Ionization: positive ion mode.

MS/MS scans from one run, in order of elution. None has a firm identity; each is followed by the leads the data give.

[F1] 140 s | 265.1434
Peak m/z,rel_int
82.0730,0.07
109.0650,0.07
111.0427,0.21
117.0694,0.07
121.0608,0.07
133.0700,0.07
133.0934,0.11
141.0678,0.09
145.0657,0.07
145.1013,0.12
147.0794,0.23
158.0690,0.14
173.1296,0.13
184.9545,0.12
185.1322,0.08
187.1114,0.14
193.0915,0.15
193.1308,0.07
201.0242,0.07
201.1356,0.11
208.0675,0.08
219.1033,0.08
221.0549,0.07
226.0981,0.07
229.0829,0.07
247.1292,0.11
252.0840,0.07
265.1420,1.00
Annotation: Ion formula C15H21O4+; adduct and structure open.

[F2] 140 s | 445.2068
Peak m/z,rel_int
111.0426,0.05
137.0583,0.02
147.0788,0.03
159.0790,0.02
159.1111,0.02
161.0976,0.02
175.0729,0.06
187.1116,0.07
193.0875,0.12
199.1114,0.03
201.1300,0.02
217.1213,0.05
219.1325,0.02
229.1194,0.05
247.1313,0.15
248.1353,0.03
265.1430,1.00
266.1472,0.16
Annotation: Ion C21H33O10+, likely [M+H]+ of C21H32O10; structure open. A better scan would help confirm this. (p = 0.82).
Assigned peaks: 265.1430 C15H21O4+ loss of C6H12O6 | 247.1313 C15H19O3+ loss of C6H14O7 | 217.1213 C14H17O2+ | 187.1116 C13H15O+
Structure candidates for C21H32O10 [M+H]+, most likely first: dihydrophaseic acid 4-O-glucoside, CC(C=CC1(O)C2(C)COC1(C)CC(OC1OC(CO)C(O)C(O)C1O)C2)=CC(=O)O (19%) | none of these (81%)

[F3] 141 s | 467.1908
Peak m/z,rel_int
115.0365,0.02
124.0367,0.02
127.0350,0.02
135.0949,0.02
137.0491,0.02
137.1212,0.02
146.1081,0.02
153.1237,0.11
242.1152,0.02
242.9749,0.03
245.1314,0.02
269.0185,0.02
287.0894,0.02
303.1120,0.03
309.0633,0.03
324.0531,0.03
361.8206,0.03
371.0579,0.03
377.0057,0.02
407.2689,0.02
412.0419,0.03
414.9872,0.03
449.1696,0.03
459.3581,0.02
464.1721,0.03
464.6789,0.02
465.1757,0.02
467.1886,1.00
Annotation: Best ion formula, uncertain: C21H32NaO10+. A better scan would help confirm this.

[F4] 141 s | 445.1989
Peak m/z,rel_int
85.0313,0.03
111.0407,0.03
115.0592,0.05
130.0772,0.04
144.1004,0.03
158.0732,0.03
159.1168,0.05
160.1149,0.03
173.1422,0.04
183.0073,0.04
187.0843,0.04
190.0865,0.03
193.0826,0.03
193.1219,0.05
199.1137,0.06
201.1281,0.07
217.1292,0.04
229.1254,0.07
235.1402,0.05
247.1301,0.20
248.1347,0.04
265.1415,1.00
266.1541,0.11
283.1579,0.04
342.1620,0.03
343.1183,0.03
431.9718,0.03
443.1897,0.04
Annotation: By mass alone: 159.1168 C12H15+. No formula scored well. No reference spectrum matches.

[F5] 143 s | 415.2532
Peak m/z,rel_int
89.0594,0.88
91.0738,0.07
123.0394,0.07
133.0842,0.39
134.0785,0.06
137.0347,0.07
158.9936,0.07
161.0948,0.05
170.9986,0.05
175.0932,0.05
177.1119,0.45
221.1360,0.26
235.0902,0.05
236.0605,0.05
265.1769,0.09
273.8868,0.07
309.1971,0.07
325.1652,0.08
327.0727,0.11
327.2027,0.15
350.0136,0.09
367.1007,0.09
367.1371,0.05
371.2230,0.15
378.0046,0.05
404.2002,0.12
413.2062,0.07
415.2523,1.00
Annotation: Likely Nonaethylene glycol, OCCOCCOCCOCCOCCOCCOCCOCCOCCO (C18H38O10, [M+H]+). Likely class: Organooxygen compounds. (p = 0.81).
Assigned peaks: 415.2523 C18H39O10+ precursor | 177.1119 C8H17O4+ | 89.0594 C4H9O2+
Structure candidates for C18H38O10 [M+H]+, most likely first: Nonaethylene glycol, OCCOCCOCCOCCOCCOCCOCCOCCOCCO (81%) | OCCOCCOCCOCC(COCCO)COCCOCCOCCO (6%) | OCCOCCOCCOCCOCCOCC(O)CCC(CO)(CO)CO (4%) | none of these (9%)

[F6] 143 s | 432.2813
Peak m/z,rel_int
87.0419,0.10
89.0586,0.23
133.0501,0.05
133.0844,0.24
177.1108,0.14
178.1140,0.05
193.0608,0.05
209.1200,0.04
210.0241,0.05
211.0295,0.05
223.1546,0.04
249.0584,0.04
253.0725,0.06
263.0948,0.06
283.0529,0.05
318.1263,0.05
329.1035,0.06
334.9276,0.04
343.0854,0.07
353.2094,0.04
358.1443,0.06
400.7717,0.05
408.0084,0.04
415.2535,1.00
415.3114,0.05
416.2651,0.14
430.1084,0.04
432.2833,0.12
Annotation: Best ion formula, uncertain: C18H42NO10+. This ion alone may not settle the call. (p = 0.85).
Assigned peaks: 432.2833 C18H42NO10+ precursor | 415.2535 C18H39O10+ loss of NH3 | 133.0501 C5H9O4+ | 89.0586 C4H9O2+

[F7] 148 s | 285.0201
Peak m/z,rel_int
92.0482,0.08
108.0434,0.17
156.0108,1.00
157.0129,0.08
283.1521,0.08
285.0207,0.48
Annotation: Tentatively Sulfachloropyridazine, Nc1ccc(S(=O)(=O)Nc2ccc(Cl)nn2)cc1 (C10H9ClN4O2S, [M+H]+). A better scan would help confirm this. (p = 0.54).
Assigned peaks: 285.0207 C10H10ClN4O2S+ precursor | 156.0108 C6H6NO2S+ loss of C4H4ClN3 | 108.0434 C6H6NO+ loss of C4H4ClN3OS
Structure candidates for C10H9ClN4O2S [M+H]+, most likely first: Sulfachloropyridazine, Nc1ccc(S(=O)(=O)Nc2ccc(Cl)nn2)cc1 (54%) | Sulfaclozine, Nc1ccc(S(=O)(=O)Nc2cncc(Cl)n2)cc1 (32%) | none of these (14%)

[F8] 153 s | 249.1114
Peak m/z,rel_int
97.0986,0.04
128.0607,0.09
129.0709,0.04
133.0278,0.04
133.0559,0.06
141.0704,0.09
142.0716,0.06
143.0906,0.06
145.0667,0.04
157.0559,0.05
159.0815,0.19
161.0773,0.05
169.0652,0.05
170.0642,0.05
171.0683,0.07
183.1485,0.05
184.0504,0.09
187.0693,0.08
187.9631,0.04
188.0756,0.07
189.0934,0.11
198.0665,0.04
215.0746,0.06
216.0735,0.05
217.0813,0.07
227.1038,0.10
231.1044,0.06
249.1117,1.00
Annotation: Ion formula C14H17O4+; adduct and structure open. A better scan would help confirm this.

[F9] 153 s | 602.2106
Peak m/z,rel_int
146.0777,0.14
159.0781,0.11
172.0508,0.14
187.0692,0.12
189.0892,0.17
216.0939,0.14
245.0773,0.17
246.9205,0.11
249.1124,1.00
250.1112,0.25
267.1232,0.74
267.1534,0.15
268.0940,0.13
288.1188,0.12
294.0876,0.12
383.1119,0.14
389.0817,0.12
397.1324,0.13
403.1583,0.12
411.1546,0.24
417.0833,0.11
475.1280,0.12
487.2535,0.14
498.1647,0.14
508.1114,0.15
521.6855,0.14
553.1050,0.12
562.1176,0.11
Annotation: Formula candidates: C25H37N3O12P+ (88% of fragment height). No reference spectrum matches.

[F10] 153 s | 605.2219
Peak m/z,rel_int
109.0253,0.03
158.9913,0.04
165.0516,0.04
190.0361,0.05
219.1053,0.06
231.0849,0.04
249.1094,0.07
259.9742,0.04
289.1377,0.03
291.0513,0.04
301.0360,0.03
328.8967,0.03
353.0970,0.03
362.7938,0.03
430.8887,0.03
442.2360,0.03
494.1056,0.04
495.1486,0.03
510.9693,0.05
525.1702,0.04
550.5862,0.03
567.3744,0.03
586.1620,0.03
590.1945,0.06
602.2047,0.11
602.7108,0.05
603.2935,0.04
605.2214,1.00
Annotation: Ion formula C28H38NaO13+; adduct and structure open. A better scan would help confirm this.

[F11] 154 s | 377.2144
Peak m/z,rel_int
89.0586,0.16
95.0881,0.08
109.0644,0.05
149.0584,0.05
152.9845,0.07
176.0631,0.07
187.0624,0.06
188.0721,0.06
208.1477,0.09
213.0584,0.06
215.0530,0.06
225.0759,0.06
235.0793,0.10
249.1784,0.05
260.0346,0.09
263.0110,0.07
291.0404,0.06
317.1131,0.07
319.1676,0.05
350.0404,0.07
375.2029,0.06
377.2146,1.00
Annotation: Ion formula C16H34NaO8+; adduct and structure open. This ion alone may not settle the call.

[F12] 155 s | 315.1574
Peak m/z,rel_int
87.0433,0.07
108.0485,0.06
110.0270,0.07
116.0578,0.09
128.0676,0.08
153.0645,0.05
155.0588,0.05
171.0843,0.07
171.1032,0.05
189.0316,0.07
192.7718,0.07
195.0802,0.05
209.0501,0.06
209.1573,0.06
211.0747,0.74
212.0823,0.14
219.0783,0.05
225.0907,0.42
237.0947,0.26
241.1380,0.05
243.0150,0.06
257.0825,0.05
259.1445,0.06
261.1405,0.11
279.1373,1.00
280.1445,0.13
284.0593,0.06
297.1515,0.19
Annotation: Best ion formula, uncertain: C19H23O4+. A better scan would help confirm this. (p = 0.86).
Assigned peaks: 280.1445 C19H20O2+• | 279.1373 C19H19O2+ loss of 2 H2O | 225.0907 C15H13O2+ loss of C4H10O2 | 212.0823 C14H12O2+• | 211.0747 C14H11O2+ loss of C5H12O2 | 195.0802 C14H11O+ loss of C5H12O3 | 87.0433 C4H7O2+

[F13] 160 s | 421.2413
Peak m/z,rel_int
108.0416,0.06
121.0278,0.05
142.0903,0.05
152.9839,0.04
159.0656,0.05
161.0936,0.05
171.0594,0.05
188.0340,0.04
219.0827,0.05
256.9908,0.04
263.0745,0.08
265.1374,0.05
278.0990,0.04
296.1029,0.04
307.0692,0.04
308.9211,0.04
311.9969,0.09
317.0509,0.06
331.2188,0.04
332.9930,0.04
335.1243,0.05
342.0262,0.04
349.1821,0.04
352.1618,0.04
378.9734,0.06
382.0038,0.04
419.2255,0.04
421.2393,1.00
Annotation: Best ion formula, uncertain: C18H38NaO9+. This ion alone may not settle the call.

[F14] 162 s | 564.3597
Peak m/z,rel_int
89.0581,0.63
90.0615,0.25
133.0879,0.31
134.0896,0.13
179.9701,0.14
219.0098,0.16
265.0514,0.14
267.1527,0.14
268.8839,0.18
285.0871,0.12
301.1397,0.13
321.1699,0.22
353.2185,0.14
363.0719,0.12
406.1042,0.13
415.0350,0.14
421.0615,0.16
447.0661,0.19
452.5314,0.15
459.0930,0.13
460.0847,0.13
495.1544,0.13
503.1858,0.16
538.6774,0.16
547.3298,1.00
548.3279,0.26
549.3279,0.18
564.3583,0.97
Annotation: Best ion formula, uncertain: C24H54NO13+. Some main peaks are unassigned, so the spectrum may be mixed.

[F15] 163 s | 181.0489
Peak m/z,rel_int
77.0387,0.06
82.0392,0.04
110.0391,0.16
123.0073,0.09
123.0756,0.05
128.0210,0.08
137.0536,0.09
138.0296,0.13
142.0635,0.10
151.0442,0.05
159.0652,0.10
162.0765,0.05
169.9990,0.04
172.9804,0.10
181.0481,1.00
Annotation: Best ion formula, uncertain: C9H9O4+. A better scan would help confirm this.
